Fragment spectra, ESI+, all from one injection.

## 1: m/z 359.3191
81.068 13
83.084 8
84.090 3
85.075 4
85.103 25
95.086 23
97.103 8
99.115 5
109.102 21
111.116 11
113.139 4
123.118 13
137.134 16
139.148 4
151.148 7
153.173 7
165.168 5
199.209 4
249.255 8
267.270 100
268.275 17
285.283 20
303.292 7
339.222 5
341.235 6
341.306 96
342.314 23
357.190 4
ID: Losses from the precursor: H2O to 341.306. Assigned ions: 341.306 C21H41O3+, 267.270 C18H35O+, 123.118 C9H15+, 109.102 C8H13+, 95.086 C7H11+, 85.103 C6H13+. Likely the lipid MG 18:0 (C21H42O4, [M+H]+). RT = 457 s

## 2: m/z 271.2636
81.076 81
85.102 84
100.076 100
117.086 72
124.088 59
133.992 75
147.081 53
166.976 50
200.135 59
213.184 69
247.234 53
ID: Ion formula probably C17H35O2+. A better scan would help confirm this. RT = 459 s

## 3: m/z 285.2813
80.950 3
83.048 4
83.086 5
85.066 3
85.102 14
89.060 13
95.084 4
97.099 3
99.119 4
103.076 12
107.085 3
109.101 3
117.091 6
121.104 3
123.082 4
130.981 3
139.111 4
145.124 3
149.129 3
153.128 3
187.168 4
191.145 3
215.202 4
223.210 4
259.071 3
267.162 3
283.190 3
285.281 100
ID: Peaks explained: 215.202 C13H27O2+, 117.091 C6H13O2+, 103.076 C5H11O2+, 85.102 C6H13+, 83.086 C6H11+, 83.048 C5H7O+. Ion formula probably C18H37O2+. Likely class: Fatty Acyls. RT = 480 s.
Ranked candidates for C18H36O2 [M+H]+: 8% stearic acid, CCCCCCCCCCCCCCCCCC(=O)O; 4% ethyl hexadecanoate, CCCCCCCCCCCCCCCC(=O)OCC; 88% not listed

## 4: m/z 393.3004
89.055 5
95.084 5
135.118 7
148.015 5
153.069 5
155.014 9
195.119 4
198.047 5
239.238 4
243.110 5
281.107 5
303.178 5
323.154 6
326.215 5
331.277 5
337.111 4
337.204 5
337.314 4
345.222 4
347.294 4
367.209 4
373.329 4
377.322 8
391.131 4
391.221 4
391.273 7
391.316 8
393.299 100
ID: Losses from the precursor: CH2O2 to 347.294. Main product ions: 135.118 C10H15+, 95.084 C7H11+. Ion formula probably C24H41O4+. RT = 458 s

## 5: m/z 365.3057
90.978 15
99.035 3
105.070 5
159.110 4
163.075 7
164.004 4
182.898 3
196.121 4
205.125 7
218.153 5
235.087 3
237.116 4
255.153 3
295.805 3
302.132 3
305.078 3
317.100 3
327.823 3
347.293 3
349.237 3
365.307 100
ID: Losses from the precursor: H2O to 347.293. Ion formula probably C21H42NaO3+. Another ion of the same compound would help confirm this. RT = 478 s

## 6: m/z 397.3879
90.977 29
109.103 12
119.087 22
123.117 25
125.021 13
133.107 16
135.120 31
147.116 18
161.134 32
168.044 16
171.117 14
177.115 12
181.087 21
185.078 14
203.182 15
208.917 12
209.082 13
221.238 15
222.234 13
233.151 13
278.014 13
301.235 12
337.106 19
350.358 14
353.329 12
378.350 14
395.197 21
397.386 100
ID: Ion formula probably C29H49+. A better scan would help confirm this. Much of the strong signal is not assigned to this ion. RT = 489 s

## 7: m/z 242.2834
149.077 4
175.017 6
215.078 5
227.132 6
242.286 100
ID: Ion formula probably C16H36N+. RT = 465 s

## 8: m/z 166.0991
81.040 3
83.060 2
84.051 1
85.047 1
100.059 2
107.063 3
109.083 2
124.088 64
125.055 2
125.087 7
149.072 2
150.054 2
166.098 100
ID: Losses from the precursor: C2H2O to 124.088. Likely formula C8H11N3O ([M+H]+, ion C8H12N3O+). A better scan would help confirm this. RT = 474 s

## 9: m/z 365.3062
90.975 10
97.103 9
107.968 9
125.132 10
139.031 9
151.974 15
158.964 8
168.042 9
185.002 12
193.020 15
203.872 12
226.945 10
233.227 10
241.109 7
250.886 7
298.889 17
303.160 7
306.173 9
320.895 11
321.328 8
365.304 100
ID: Ion formula probably C21H42NaO3+. Another ion of the same compound would help confirm this. RT = 476 s

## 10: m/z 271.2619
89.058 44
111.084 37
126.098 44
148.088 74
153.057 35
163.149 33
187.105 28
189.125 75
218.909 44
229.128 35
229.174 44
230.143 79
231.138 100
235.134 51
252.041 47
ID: Ion formula probably C17H35O2+. A better scan would help confirm this. RT = 460 s

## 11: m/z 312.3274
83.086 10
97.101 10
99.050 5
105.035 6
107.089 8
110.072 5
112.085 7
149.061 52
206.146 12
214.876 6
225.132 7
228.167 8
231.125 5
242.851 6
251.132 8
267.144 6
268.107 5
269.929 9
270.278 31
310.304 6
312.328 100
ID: Losses from the precursor: C3H6 to 270.278. Ion formula probably C20H42NO+. A better scan would help confirm this. RT = 474 s

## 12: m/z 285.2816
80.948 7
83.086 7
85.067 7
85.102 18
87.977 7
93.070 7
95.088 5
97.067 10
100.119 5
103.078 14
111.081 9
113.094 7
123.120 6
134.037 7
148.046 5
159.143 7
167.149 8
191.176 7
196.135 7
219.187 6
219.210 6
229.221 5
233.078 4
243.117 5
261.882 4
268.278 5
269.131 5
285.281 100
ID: Losses from the precursor: C4H8 to 229.221. Ion formula probably C18H37O2+. A better scan would help confirm this. RT = 479 s

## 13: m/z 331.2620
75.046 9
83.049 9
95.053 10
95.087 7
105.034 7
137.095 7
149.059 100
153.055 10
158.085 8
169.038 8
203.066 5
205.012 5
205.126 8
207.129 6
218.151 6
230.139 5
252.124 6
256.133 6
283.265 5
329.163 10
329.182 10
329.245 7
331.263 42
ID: Ion formula probably C22H35O2+. A better scan would help confirm this. RT = 460 s

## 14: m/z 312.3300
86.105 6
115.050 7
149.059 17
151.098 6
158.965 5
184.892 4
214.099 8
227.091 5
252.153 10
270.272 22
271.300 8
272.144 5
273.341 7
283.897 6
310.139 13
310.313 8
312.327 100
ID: Ion formula probably C20H42NO+. A better scan would help confirm this. RT = 488 s

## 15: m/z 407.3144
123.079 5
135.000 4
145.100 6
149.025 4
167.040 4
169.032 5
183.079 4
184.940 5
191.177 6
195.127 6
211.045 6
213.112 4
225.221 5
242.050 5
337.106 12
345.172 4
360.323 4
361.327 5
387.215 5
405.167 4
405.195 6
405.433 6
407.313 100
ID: Ion formula probably C23H44NaO4+. Another ion of the same compound would help confirm this. RT = 471 s

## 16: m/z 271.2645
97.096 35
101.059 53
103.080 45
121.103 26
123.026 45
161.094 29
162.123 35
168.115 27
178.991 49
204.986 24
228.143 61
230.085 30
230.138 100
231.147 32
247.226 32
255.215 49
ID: Ion formula probably C17H35O2+. A better scan would help confirm this. RT = 464 s

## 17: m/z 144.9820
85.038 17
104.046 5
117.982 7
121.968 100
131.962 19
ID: Ion formula probably C5H2N2NaS+. A better scan would help confirm this. Much of the strong signal is not assigned to this ion. RT = 471 s

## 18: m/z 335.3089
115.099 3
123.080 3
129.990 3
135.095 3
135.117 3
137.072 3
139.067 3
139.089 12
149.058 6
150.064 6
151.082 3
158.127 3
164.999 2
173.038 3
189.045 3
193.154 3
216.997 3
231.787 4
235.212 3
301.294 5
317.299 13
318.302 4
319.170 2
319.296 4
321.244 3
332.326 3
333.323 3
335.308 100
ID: Losses from the precursor: H2O to 317.299. Ion formula probably C21H39N2O+. A better scan would help confirm this. RT = 467 s

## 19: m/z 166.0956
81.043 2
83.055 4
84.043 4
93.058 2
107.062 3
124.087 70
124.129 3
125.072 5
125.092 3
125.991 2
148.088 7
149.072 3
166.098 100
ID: Peaks explained: 148.088 C8H10N3+, 124.087 C6H10N3+. Likely formula C8H11N3O ([M+H]+, ion C8H12N3O+). RT = 468 s.
Ranked candidates for C8H11N3O [M+H]+: 8% CC(=O)Nc1ccc(C)c(N)n1 (in silico); 4% CC(=O)Nc1cc(C)cc(N)n1 (in silico); 3% CC(=O)Nc1nc(N)ccc1C (in silico); 85% not listed

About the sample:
Organism or sample type: Homo sapiens
Acquired on: impact
Sample metadata: clinical group: healthy; time: day 2; extract: ethanol-water (9:1); method: C18 reverse phase, ESI positive, Maxis Impact HD; material: feces
Title: Malawi Legume Study
Keywords: Stool, metabolomics
